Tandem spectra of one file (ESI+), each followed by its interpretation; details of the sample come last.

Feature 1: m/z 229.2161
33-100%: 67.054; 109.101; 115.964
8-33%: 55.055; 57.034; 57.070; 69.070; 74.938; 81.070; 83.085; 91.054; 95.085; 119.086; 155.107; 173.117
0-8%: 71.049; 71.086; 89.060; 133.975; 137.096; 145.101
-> Tentatively the lipid FA 14:0 (C14H28O2, [M+H]+). Confidence 0.69. tR 0.2 min.
Peak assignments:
  55.055: C4H7+ (C10H22O2 lost)
  57.034: C3H5O+ (C11H24O lost)
  57.070: C4H9+ (C10H20O2 lost)
  67.054: C5H7+ (C9H22O2 lost)
  69.070: C5H9+ (C9H20O2 lost)
  71.049: C4H7O+ (C10H22O lost)
  71.086: C5H11+ (C9H18O2 lost)
  81.070: C6H9+ (C8H20O2 lost)
  83.085: C6H11+ (C8H18O2 lost)
  95.085: C7H11+ (C7H18O2 lost)
  109.101: C8H13+ (C6H16O2 lost)

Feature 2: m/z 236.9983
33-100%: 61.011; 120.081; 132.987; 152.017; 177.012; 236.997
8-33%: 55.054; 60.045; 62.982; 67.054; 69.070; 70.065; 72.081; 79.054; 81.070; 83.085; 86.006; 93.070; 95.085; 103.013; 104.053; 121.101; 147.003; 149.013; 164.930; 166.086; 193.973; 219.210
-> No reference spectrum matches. Formula: undetermined. tR 0.4 min.

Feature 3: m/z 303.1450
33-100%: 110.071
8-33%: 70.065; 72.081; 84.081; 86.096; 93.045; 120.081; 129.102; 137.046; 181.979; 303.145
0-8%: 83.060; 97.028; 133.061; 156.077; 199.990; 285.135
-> Tentatively Histidinyl-Phenylalanine, NC(Cc1cnc[nH]1)C(=O)NC(Cc1ccccc1)C(=O)O or a related isomer (C15H18N4O3, [M+H]+). Likely class: Carboxylic acids and derivatives. Confidence 0.51. tR 0.5 min.
Peak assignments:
  70.065: C4H8N+
  72.081: C4H10N+
  83.060: C4H7N2+
  84.081: C5H10N+
  86.096: C5H12N+
  93.045: C5H5N2+
  97.028: C5H5O2+
  110.071: C5H8N3+ (C10H11NO3 lost)
  120.081: C8H10N+ (C7H9N3O3 lost)
  129.102: C6H13N2O+ (C9H6N2O2 lost)
  133.061: C4H9N2O3+ (C11H10N2 lost)
  137.046: C5H5N4O+ (C10H14O2 lost)
  156.077: C6H10N3O2+ (C9H9NO lost)
  285.135: C15H17N4O2+ (H2O lost)
  303.145: C15H19N4O3+ (precursor)
Ranked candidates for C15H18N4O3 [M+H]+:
  Histidinyl-Phenylalanine, NC(Cc1cnc[nH]1)C(=O)NC(Cc1ccccc1)C(=O)O: 0.34
  Phe-his, NC(Cc1ccccc1)C(=O)NC(Cc1cnc[nH]1)C(=O)O: 0.05
  something else: 0.61

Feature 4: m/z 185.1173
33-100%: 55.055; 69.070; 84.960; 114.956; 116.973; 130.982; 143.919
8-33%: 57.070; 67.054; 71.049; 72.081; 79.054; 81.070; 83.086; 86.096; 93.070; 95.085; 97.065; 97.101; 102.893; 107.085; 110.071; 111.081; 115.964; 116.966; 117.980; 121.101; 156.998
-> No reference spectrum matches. Formula: undetermined. Neutral losses: CH2O2 + H2O to 121.101. By mass alone: 121.101 C9H13+, 111.081 C7H11O+, 110.071 C5H8N3+, 107.085 C8H11+, 97.101 C7H13+, 97.065 C6H9O+, 95.085 C7H11+, 93.070 C7H9+, 83.086 C6H11+, 81.070 C6H9+, 79.054 C6H7+, 71.049 C4H7O+, 69.070 C5H9+, 67.054 C5H7+, 57.070 C4H9+, 55.055 C4H7+. Commonly read as 110.071 (histidine immonium), though other structures fit. tR 0.6 min.

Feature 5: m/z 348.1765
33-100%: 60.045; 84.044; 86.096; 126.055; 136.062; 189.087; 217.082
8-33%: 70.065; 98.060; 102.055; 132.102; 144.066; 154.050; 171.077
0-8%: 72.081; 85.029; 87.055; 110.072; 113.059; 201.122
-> Tentatively Ser-Glu-Ile, CCC(C)C(NC(=O)C(CCC(=O)O)NC(=O)C(N)CO)C(=O)O or a related isomer (C14H25N3O7, [M+H]+). Confidence 0.51. tR 1.1 min.
Peak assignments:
  60.045: C2H6NO+
  70.065: C4H8N+
  72.081: C4H10N+
  84.044: C4H6NO+
  85.029: C4H5O2+
  86.096: C5H12N+
  87.055: C3H7N2O+
  98.060: C5H8NO+
  102.055: C4H8NO2+
  110.072: C5H8N3+
  113.059: C6H9O2+
  126.055: C6H8NO2+
  132.102: C6H14NO2+
  144.066: C6H10NO3+
  154.050: C7H8NO3+ (C7H18N2O4 lost)
  171.077: C7H11N2O3+ (C7H15NO4 lost)
  189.087: C7H13N2O4+ (C7H13NO3 lost)
  217.082: C8H13N2O5+ (C6H13NO2 lost)
Ranked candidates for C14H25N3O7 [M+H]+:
  Ser-Glu-Ile, CCC(C)C(NC(=O)C(CCC(=O)O)NC(=O)C(N)CO)C(=O)O: 0.12
  Ser-Glu-Leu, CC(C)CC(NC(=O)C(CCC(=O)O)NC(=O)C(N)CO)C(=O)O: 0.12
  something else: 0.76

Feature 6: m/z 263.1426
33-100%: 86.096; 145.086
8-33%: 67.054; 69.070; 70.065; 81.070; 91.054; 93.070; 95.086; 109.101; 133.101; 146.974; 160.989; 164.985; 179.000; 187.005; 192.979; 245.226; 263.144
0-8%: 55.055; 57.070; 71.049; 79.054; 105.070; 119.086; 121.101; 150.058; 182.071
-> C11H23N2O3S+; most likely C11H22N2O3S as [M+H]+. No structure assigned. Likely class: Carboxylic acids and derivatives. This scan alone may not settle the call. Confidence 0.77. tR 1.5 min.
Peak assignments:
  55.055: C4H7+
  57.070: C4H9+
  67.054: C5H7+ (C6H16N2O3S lost)
  69.070: C5H9+ (C6H14N2O3S lost)
  70.065: C4H8N+ (C7H15NO3S lost)
  71.049: C4H7O+ (C7H16N2O2S lost)
  79.054: C6H7+ (C5H16N2O3S lost)
  81.070: C6H9+ (C5H14N2O3S lost)
  86.096: C5H12N+ (C6H11NO3S lost)
  91.054: C7H7+ (C4H16N2O3S lost)
  93.070: C7H9+ (C4H14N2O3S lost)
  95.086: C7H11+ (C4H12N2O3S lost)
  105.070: C8H9+ (C3H14N2O3S lost)
  109.101: C8H13+ (C3H10N2O3S lost)
  119.086: C9H11+ (C2H12N2O3S lost)
  121.101: C9H13+ (C2H10N2O3S lost)
  133.101: C10H13+ (CH10N2O3S lost)
  145.086: C7H13O3+ (C4H10N2S lost)
  150.058: C5H12NO2S+ (C6H11NO lost)
  263.144: C11H23N2O3S+ (precursor)

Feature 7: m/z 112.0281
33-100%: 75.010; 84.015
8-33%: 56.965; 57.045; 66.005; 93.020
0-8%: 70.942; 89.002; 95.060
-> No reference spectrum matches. Formula: undetermined. tR 1.8 min.

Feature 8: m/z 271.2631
33-100%: 57.070; 271.265
8-33%: 55.055; 67.054; 69.070; 71.049; 71.086; 81.070; 83.085; 93.070; 95.085; 97.101; 103.075; 107.086; 109.101; 121.101; 145.086
0-8%: 57.034; 59.049; 79.054; 85.101; 89.060; 117.091; 119.085; 123.117; 135.003; 145.101; 182.977
-> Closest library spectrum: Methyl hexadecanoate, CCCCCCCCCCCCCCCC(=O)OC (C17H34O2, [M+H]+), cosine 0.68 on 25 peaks; too weak to name it. Formula candidates: C17H35O2+ 0.90. If right, neutral C17H34O2, [M+H]+. If C17H35O2+: peaks explained: 123.117 C9H15+, 121.101 C9H13+, 117.091 C6H13O2+, 109.101 C8H13+, 107.086 C8H11+, 103.075 C5H11O2+, 97.101 C7H13+, 95.085 C7H11+, 93.070 C7H9+, 85.101 C6H13+, 83.085 C6H11+, 81.070 C6H9+, 79.054 C6H7+, 71.086 C5H11+, 71.049 C4H7O+, 69.070 C5H9+, 67.054 C5H7+, 59.049 C3H7O+, 57.070 C4H9+, 57.034 C3H5O+, 55.055 C4H7+. tR 1.9 min.

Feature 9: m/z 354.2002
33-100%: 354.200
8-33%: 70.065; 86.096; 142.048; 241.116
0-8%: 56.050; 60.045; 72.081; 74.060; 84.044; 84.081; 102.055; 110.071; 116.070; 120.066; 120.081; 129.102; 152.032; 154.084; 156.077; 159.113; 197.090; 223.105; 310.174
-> C15H29N3NaO5+; most likely C15H29N3O5 as [M+Na]+. No structure assigned. Likely class: Polypeptides. Confidence 0.89. tR 2.2 min.
Peak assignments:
  56.050: C3H6N+
  60.045: C2H6NO+
  70.065: C4H8N+
  72.081: C4H10N+
  74.060: C3H8NO+
  84.044: C4H6NO+
  84.081: C5H10N+
  86.096: C5H12N+
  102.055: C4H8NO2+
  110.071: C5H8N3+
  116.070: C5H10NO2+
  120.066: C4H10NO3+
  120.081: C8H10N+
  129.102: C6H13N2O+
  142.048: C4H9NNaO3+
  152.032: C5H7NNaO3+
  154.084: C6H13NNaO2+
  156.077: C6H10N3O2+ (C9H19NaO3 lost)
  159.113: C7H15N2O2+ (C8H14NNaO3 lost)
  197.090: C7H14N2NaO3+ (C8H15NO2 lost)
  223.105: C9H16N2NaO3+ (C6H13NO2 lost)
  241.116: C9H18N2NaO4+ (C6H11NO lost)
  310.174: C13H25N3NaO4+ (C2H4O lost)
  354.200: C15H29N3NaO5+ (precursor)
Ranked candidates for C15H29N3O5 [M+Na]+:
  Val-Thr-Ile, CCC(C)C(NC(=O)C(NC(=O)C(N)C(C)C)C(C)O)C(=O)O: 0.11
  Val-Thr-Leu, CC(C)CC(NC(=O)C(NC(=O)C(N)C(C)C)C(C)O)C(=O)O: 0.03
  something else: 0.86

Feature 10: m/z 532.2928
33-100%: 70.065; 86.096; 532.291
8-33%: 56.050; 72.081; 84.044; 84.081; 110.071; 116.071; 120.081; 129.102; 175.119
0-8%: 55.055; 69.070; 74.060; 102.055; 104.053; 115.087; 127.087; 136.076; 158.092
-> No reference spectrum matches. Formula: undetermined. By mass alone: 158.092 C6H12N3O2+, 129.102 C6H13N2O+, 120.081 C8H10N+, 116.071 C5H10NO2+, 110.071 C5H8N3+, 102.055 C4H8NO2+, 86.096 C5H12N+, 84.081 C5H10N+, 84.044 C4H6NO+, 74.060 C3H8NO+, 72.081 C4H10N+, 70.065 C4H8N+, 69.070 C5H9+, 56.050 C3H6N+. Commonly read as 110.071 (histidine immonium), 86.096 (leucine or isoleucine immonium), 84.081 (lysine or pipecolate immonium), though other structures fit. tR 2.2 min.

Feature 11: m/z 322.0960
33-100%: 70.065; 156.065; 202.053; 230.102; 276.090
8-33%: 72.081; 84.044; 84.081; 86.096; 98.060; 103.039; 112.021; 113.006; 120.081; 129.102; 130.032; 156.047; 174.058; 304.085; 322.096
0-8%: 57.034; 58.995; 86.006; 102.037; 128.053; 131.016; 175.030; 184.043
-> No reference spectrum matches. Formula candidates: C12H20NO7S+ 0.88. If right, neutral C12H19NO7S, [M+H]+. If C12H20NO7S+: peaks explained: 304.085 C12H18NO6S+, 276.090 C11H18NO5S+, 230.102 C10H16NO5+, 202.053 C8H12NO3S+, 184.043 C8H10NO2S+, 174.058 C7H12NO2S+, 156.065 C7H10NO3+, 156.047 C7H10NOS+, 131.016 C5H7O2S+, 130.032 C5H8NOS+, 128.053 C6H10NS+, 120.081 C8H10N+, 113.006 C5H5OS+, 112.021 C5H6NS+, 103.039 C4H7O3+, 102.037 C4H8NS+, 98.060 C5H8NO+, 86.096 C5H12N+, 86.006 C3H4NS+, 84.081 C5H10N+, 84.044 C4H6NO+, 72.081 C4H10N+, 70.065 C4H8N+, 58.995 C2H3S+, 57.034 C3H5O+. Neutral losses: H2O to 304.085, CH2O2 to 276.090. tR 2.3 min.

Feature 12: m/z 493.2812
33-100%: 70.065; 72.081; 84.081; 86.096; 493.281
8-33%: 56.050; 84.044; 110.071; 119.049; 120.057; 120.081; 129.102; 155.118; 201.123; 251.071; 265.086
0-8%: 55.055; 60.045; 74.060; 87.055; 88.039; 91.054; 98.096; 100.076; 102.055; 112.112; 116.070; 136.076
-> Best ion formula, uncertain: C28H37N4O4+. Confidence 0.50. tR 2.3 min.
Peak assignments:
  55.055: C4H7+
  56.050: C3H6N+
  60.045: C2H6NO+
  70.065: C4H8N+
  72.081: C4H10N+
  74.060: C3H8NO+
  84.044: C4H6NO+
  84.081: C5H10N+
  86.096: C5H12N+
  87.055: C3H7N2O+
  88.039: C3H6NO2+
  91.054: C7H7+
  98.096: C6H12N+
  100.076: C5H10NO+
  102.055: C4H8NO2+
  110.071: C5H8N3+
  112.112: C7H14N+
  116.070: C5H10NO2+
  119.049: C8H7O+
  120.057: C8H8O+•
  120.081: C8H10N+
  129.102: C6H13N2O+
  136.076: C8H10NO+
  155.118: C8H15N2O+
  201.123: C9H17N2O3+
  251.071: C16H11O3+
  265.086: C17H13O3+
  493.281: C28H37N4O4+ (precursor)
Ranked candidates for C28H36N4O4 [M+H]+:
  O=C1C2c3cc(ccc3OC2c2ccc(O)cc2)C2CC(O)=NCCCN1CCCCNCCCN2: 0.21
  something else: 0.79

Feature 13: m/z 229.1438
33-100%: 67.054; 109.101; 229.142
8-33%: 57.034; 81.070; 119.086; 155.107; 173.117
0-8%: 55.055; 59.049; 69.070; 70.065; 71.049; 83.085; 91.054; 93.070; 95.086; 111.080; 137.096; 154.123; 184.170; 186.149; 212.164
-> C12H21O4+; most likely C12H20O4 as [M+H]+. No structure assigned. Confidence 0.83. tR 2.4 min.
Peak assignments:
  55.055: C4H7+ (C8H14O4 lost)
  57.034: C3H5O+ (C9H16O3 lost)
  59.049: C3H7O+ (C9H14O3 lost)
  67.054: C5H7+ (C7H14O4 lost)
  69.070: C5H9+ (C7H12O4 lost)
  71.049: C4H7O+ (C8H14O3 lost)
  81.070: C6H9+ (C6H12O4 lost)
  83.085: C6H11+ (C6H10O4 lost)
  91.054: C7H7+ (C5H14O4 lost)
  93.070: C7H9+ (C5H12O4 lost)
  95.086: C7H11+ (C5H10O4 lost)
  109.101: C8H13+ (C4H8O4 lost)
  111.080: C7H11O+ (C5H10O3 lost)
  119.086: C9H11+ (C3H10O4 lost)
  137.096: C9H13O+ (C3H8O3 lost)
  155.107: C9H15O2+ (C3H6O2 lost)
  173.117: C9H17O3+ (C3H4O lost)
  229.142: C12H21O4+ (precursor)

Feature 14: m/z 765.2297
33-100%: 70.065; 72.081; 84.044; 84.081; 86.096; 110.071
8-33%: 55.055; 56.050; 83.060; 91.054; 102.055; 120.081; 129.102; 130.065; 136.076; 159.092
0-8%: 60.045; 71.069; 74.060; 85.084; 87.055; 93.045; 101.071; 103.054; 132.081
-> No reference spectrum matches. Formula: undetermined. By mass alone: 159.092 C10H11N2+, 136.076 C8H10NO+, 132.081 C9H10N+, 130.065 C9H8N+, 129.102 C6H13N2O+, 120.081 C8H10N+, 110.071 C5H8N3+, 102.055 C4H8NO2+, 101.071 C4H9N2O+, 93.045 C5H5N2+, 91.054 C7H7+, 86.096 C5H12N+, 84.081 C5H10N+, 84.044 C4H6NO+, 83.060 C4H7N2+, 74.060 C3H8NO+, 72.081 C4H10N+, 70.065 C4H8N+, 60.045 C2H6NO+, 56.050 C3H6N+, 55.055 C4H7+. Commonly read as 136.076 (tyrosine immonium), 120.081 (phenylalanine immonium), 110.071 (histidine immonium), though other structures fit. tR 2.4 min.

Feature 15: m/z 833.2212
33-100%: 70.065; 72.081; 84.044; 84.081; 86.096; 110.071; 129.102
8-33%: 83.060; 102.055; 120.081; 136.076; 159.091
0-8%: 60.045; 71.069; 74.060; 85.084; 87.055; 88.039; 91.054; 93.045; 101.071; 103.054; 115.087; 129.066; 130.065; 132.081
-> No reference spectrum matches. Formula: undetermined. By mass alone: 159.091 C10H11N2+, 136.076 C8H10NO+, 130.065 C9H8N+, 129.102 C6H13N2O+, 120.081 C8H10N+, 110.071 C5H8N3+, 102.055 C4H8NO2+, 101.071 C4H9N2O+, 93.045 C5H5N2+, 91.054 C7H7+, 86.096 C5H12N+, 84.081 C5H10N+, 84.044 C4H6NO+, 83.060 C4H7N2+, 74.060 C3H8NO+, 72.081 C4H10N+, 70.065 C4H8N+. Commonly read as 136.076 (tyrosine immonium), 120.081 (phenylalanine immonium), 110.071 (histidine immonium), though other structures fit. tR 2.4 min.

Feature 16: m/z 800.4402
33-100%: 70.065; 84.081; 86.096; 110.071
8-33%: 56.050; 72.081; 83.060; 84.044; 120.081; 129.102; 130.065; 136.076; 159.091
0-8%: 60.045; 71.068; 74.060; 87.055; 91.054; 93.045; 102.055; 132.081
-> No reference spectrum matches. Formula: undetermined. By mass alone: 159.091 C10H11N2+, 136.076 C8H10NO+, 132.081 C9H10N+, 130.065 C9H8N+, 129.102 C6H13N2O+, 120.081 C8H10N+, 110.071 C5H8N3+, 102.055 C4H8NO2+, 93.045 C5H5N2+, 91.054 C7H7+, 86.096 C5H12N+, 84.081 C5H10N+, 84.044 C4H6NO+, 83.060 C4H7N2+, 74.060 C3H8NO+, 72.081 C4H10N+, 70.065 C4H8N+, 60.045 C2H6NO+, 56.050 C3H6N+. Commonly read as 120.081 (phenylalanine immonium), 110.071 (histidine immonium), 86.096 (leucine or isoleucine immonium), though other structures fit. tR 2.4 min.

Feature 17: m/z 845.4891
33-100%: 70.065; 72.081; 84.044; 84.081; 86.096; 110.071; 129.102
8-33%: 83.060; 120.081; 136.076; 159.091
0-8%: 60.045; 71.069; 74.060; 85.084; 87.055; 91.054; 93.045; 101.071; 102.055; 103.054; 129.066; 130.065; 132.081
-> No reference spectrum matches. Formula: undetermined. By mass alone: 159.091 C10H11N2+, 136.076 C8H10NO+, 132.081 C9H10N+, 130.065 C9H8N+, 129.102 C6H13N2O+, 120.081 C8H10N+, 110.071 C5H8N3+, 102.055 C4H8NO2+, 101.071 C4H9N2O+, 93.045 C5H5N2+, 91.054 C7H7+, 86.096 C5H12N+, 84.081 C5H10N+, 84.044 C4H6NO+, 83.060 C4H7N2+, 74.060 C3H8NO+, 72.081 C4H10N+, 70.065 C4H8N+. Commonly read as 136.076 (tyrosine immonium), 120.081 (phenylalanine immonium), 110.071 (histidine immonium), though other structures fit. tR 2.4 min.

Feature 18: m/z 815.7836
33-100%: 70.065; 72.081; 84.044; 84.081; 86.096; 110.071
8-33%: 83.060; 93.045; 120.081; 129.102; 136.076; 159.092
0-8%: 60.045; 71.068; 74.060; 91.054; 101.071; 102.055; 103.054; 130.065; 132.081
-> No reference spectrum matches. Formula: undetermined. By mass alone: 159.092 C10H11N2+, 136.076 C8H10NO+, 132.081 C9H10N+, 130.065 C9H8N+, 129.102 C6H13N2O+, 120.081 C8H10N+, 110.071 C5H8N3+, 102.055 C4H8NO2+, 101.071 C4H9N2O+, 93.045 C5H5N2+, 91.054 C7H7+, 86.096 C5H12N+, 84.081 C5H10N+, 84.044 C4H6NO+, 83.060 C4H7N2+, 74.060 C3H8NO+, 72.081 C4H10N+, 70.065 C4H8N+, 60.045 C2H6NO+. Commonly read as 136.076 (tyrosine immonium), 120.081 (phenylalanine immonium), 110.071 (histidine immonium), though other structures fit. tR 2.4 min.

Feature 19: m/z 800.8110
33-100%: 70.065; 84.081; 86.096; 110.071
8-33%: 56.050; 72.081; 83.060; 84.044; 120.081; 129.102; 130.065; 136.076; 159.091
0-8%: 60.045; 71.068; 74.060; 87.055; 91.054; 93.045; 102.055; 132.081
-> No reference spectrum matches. Formula: undetermined. By mass alone: 159.091 C10H11N2+, 136.076 C8H10NO+, 132.081 C9H10N+, 130.065 C9H8N+, 129.102 C6H13N2O+, 120.081 C8H10N+, 110.071 C5H8N3+, 102.055 C4H8NO2+, 93.045 C5H5N2+, 91.054 C7H7+, 86.096 C5H12N+, 84.081 C5H10N+, 84.044 C4H6NO+, 83.060 C4H7N2+, 74.060 C3H8NO+, 72.081 C4H10N+, 70.065 C4H8N+, 60.045 C2H6NO+, 56.050 C3H6N+. Commonly read as 136.076 (tyrosine immonium), 120.081 (phenylalanine immonium), 110.071 (histidine immonium), though other structures fit. tR 2.4 min.

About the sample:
Organism or sample type: Mus musculus
Acquired on: Q Exactive
Preparation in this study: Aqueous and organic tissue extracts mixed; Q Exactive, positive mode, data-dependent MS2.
Material: oesophagus tissue
Method: Q Exactive, positive mode, ddMS2
Extract: aqueous and organic extracts mixed
Data set: Mice GIMap Oesophagus Positive
Repository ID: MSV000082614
